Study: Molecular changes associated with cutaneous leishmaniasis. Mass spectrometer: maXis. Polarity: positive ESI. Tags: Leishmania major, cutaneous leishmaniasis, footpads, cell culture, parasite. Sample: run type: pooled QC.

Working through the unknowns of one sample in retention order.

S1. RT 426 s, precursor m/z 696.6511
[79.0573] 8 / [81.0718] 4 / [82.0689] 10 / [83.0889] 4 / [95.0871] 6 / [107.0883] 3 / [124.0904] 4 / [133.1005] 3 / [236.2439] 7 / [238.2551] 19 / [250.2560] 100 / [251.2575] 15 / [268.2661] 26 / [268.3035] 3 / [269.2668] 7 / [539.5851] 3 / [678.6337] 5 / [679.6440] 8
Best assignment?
Tentative composition C43H86NO5+. This spectrum alone may not be enough to confirm it. Some main peaks are unassigned, so the spectrum may be mixed.

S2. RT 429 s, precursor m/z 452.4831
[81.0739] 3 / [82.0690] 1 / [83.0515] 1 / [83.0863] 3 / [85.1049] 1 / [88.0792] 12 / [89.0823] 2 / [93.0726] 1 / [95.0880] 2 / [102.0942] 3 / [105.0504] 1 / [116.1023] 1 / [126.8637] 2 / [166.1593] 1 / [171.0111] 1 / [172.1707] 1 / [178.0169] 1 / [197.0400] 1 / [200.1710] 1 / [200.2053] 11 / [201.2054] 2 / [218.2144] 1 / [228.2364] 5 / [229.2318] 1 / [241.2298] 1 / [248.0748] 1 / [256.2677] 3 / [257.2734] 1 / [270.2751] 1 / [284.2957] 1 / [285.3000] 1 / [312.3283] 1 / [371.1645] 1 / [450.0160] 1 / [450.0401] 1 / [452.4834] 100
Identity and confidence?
Ion C30H62NO+, likely [M+H]+ of C30H61NO; structure open.

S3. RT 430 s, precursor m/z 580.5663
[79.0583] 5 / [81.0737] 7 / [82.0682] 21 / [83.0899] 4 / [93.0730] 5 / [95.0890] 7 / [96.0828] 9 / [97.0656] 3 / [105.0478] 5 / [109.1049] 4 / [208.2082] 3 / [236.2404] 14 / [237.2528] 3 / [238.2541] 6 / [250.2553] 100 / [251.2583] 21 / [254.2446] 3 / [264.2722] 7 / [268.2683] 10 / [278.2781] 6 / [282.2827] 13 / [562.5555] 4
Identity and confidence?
Ranked ion formulas (unconfirmed): C37H74NO3+ 0.41.

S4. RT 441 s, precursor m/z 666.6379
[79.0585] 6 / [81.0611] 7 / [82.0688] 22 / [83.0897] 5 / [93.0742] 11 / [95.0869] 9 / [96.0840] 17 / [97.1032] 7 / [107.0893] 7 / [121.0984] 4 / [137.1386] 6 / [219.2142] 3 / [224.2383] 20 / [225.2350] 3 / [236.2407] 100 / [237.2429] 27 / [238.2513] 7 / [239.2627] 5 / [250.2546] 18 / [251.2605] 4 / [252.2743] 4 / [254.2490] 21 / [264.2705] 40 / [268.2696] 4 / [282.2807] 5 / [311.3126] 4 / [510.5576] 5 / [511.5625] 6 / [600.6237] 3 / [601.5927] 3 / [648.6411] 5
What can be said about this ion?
Ion formula C42H84NO4+; adduct and structure open. Some main peaks are unassigned, so the spectrum may be mixed.

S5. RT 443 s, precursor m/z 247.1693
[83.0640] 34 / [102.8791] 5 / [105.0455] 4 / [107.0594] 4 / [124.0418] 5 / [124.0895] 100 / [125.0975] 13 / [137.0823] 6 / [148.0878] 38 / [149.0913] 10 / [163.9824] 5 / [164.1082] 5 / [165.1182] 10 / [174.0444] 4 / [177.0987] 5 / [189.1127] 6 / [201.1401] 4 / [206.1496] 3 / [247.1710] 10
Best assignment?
Tentative composition C16H23O2+. This spectrum alone may not be enough to confirm it. Estimated probability 0.54.
Peak assignments: 247.1710: precursor; 148.0878: C10H12O+•; 125.0975: C8H13O+

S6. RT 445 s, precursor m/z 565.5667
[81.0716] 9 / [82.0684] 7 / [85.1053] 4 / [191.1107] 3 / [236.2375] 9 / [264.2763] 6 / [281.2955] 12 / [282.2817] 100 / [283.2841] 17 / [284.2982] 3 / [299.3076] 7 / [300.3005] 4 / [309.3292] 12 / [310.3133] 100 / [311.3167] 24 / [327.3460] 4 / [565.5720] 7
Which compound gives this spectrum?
Likely N-[2-(hexadecanoylamino)ethyl]octadecanamide, CCCCCCCCCCCCCCCCCC(=O)NCCNC(=O)CCCCCCCCCCCCCCC or a close isomer (C36H72N2O2, [M+H]+). Estimated probability 0.70.
Peak assignments: 565.5720: precursor; 310.3133: C20H40NO+; 309.3292: C20H41N2+; 299.3076: C18H39N2O+; 282.2817: C18H36NO+; 281.2955: C18H37N2+; 236.2375: C16H30N+
Candidates for C36H72N2O2 [M+H]+, with the chance of each: N-[2-(hexadecanoylamino)ethyl]octadecanamide, CCCCCCCCCCCCCCCCCC(=O)NCCNC(=O)CCCCCCCCCCCCCCC, p=70%; not listed, p=30%

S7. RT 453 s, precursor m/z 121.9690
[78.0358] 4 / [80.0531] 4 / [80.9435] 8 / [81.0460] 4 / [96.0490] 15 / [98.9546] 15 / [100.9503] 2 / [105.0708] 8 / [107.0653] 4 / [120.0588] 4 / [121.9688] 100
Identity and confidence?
Probably not a sample metabolite as such: iron adduct ion, FeC4H4N+. This scan alone may not settle the call. Estimated probability 0.94.

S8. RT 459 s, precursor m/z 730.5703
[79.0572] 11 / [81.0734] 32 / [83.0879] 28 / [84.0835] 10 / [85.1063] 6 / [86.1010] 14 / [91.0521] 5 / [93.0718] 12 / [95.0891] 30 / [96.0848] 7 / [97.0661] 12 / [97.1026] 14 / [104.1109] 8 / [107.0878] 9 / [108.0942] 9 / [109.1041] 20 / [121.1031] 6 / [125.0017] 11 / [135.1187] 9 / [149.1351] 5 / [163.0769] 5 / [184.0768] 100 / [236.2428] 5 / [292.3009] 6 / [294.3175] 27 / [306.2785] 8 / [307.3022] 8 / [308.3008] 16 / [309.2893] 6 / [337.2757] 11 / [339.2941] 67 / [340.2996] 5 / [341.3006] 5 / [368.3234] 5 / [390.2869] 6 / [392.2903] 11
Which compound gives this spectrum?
Ion C41H81NO7P+, likely [M+H]+ of C41H80NO7P; structure open. Likely class: Glycerophospholipids. Estimated probability 0.74.
Peak assignments: 392.2903: C20H43NO4P+; 339.2941: C24H37N+•; 337.2757: C21H37O3+; 307.3022: C21H39O+; 306.2785: C20H36NO+; 294.3175: C20H40N+; 292.3009: C20H38N+; 184.0768: C12H10NO+; 163.0769: C10H11O2+; 97.0661: C6H9O+

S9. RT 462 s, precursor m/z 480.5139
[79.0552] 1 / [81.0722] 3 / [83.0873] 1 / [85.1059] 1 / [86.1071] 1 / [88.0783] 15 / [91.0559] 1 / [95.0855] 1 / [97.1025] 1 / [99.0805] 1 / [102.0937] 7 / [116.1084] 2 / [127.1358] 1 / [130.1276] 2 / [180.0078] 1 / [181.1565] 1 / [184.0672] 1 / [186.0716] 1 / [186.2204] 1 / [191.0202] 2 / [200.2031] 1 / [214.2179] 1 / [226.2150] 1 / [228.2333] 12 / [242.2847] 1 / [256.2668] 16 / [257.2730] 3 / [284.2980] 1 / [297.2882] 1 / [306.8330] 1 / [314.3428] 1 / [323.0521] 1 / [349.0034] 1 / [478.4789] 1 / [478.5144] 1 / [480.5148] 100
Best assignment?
Tentative composition C32H66NO+. This scan alone may not settle the call.

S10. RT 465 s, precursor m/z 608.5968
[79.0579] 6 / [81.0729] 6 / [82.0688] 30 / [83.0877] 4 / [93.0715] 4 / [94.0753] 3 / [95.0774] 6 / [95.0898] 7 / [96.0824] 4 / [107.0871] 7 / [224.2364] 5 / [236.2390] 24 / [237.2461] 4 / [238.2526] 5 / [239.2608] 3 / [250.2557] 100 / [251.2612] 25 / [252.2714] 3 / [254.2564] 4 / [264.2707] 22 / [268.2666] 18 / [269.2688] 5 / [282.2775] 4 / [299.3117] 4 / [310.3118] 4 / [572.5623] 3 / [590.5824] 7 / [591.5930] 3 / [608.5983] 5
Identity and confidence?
Tentative composition C39H78NO3+. This scan alone may not settle the call. Some main peaks are unassigned, so the spectrum may be mixed.

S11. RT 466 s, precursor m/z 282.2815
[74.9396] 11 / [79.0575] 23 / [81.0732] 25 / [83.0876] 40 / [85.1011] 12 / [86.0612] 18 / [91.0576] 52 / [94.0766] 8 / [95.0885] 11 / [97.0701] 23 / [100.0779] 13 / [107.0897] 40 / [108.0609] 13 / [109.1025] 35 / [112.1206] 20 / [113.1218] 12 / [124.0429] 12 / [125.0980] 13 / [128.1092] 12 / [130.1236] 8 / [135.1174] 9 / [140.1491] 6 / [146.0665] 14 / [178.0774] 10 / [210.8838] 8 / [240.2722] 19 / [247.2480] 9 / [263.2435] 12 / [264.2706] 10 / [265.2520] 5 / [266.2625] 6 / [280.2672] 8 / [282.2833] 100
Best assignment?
Losses from the precursor: H2O to 264.2706, C2H2O to 240.2722. Small ions: 130.1236 C7H16NO+, 109.1025 C8H13+, 86.0612 C4H8NO+.

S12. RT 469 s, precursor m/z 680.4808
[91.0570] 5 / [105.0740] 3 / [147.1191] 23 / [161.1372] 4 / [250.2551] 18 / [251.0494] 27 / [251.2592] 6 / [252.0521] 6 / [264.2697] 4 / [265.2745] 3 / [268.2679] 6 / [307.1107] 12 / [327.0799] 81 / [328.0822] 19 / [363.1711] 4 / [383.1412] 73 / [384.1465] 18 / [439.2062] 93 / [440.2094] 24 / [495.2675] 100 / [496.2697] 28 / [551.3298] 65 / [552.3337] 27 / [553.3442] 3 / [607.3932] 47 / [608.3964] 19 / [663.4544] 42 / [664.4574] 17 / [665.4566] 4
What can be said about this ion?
Likely Tris(2,4-di-tert-butylphenyl)phosphate, CC(C)(C)c1ccc(OP(=O)(Oc2ccc(C(C)(C)C)cc2C(C)(C)C)Oc2ccc(C(C)(C)C)cc2C(C)(C)C)c(C(C)(C)C)c1 (C42H63O4P, [M+NH4]+). Likely class: Organic phosphoric acids and derivatives. Estimated probability 0.70.
Peak assignments: 663.4544: C42H64O4P+ (loss of NH3); 607.3932: C38H56O4P+ (loss of C4H11N); 551.3298: C34H48O4P+; 495.2675: C30H40O4P+; 439.2062: C26H32O4P+; 383.1412: C22H24O4P+; 250.2551: C17H32N+
Candidates for C42H63O4P [M+NH4]+, with the chance of each: Tris(2,4-di-tert-butylphenyl)phosphate, CC(C)(C)c1ccc(OP(=O)(Oc2ccc(C(C)(C)C)cc2C(C)(C)C)Oc2ccc(C(C)(C)C)cc2C(C)(C)C)c(C(C)(C)C)c1, p=70%; not listed, p=30%

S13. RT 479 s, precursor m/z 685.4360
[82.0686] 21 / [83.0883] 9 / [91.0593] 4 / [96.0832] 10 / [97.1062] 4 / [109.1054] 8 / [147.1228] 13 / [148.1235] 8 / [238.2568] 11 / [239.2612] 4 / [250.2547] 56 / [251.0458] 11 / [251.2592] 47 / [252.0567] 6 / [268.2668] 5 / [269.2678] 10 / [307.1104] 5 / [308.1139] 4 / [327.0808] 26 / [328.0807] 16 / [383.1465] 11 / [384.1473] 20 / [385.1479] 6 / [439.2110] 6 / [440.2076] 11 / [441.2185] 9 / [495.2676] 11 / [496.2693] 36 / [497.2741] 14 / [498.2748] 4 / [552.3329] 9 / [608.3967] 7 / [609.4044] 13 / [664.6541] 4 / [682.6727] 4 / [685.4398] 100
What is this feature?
Tentative composition C42H63NaO4P+.

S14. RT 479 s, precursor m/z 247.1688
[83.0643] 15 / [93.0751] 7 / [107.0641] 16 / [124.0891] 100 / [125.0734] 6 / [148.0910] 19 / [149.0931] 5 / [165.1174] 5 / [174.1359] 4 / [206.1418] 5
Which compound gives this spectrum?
Tentative composition C12H19N6+. This spectrum alone may not be enough to confirm it. Some main peaks are unassigned, so the spectrum may be mixed.

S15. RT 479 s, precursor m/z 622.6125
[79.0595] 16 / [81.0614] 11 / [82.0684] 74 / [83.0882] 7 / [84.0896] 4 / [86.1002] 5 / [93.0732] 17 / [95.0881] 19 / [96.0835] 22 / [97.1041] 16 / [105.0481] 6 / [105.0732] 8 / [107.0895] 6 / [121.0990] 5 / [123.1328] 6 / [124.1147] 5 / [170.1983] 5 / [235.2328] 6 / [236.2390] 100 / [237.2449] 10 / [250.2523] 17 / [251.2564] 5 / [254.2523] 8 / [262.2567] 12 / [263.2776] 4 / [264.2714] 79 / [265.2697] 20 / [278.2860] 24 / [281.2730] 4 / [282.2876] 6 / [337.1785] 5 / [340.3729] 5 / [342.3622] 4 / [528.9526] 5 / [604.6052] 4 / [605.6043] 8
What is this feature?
Ion formula C40H80NO3+; adduct and structure open. This scan alone may not settle the call. Some main peaks are unassigned, so the spectrum may be mixed.
